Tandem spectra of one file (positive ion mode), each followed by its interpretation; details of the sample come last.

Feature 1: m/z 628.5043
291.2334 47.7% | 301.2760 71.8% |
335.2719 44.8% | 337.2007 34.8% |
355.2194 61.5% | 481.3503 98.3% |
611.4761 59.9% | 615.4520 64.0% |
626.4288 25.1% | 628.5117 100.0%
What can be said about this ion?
Mass differences fit NH3 to 611.4761. No confident formula. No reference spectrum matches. RT = 29.2 min

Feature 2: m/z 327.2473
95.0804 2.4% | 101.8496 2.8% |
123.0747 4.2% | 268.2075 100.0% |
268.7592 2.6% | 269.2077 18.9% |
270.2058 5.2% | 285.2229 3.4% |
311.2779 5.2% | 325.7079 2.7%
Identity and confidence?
Tentative formulas, best first: C18H35N2OS+ (score 0.31, explains 50%). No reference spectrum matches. RT = 29.3 min

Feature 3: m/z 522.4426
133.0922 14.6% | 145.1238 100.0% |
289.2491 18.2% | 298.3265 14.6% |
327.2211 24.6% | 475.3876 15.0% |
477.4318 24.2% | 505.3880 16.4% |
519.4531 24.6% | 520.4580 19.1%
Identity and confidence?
Tentative composition C28H60NO7+. This scan alone may not settle the call. RT = 29.5 min

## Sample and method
Species: Micromonospora craterilacus
MS platform: micrOTOF-Q II
Preparation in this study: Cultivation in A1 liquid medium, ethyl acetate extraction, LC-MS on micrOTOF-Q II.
Sample: medium: A1 liquid medium; material: culture extract; extract: ethyl acetate
Project: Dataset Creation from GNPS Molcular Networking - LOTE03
Tags: Marine, Bacteria
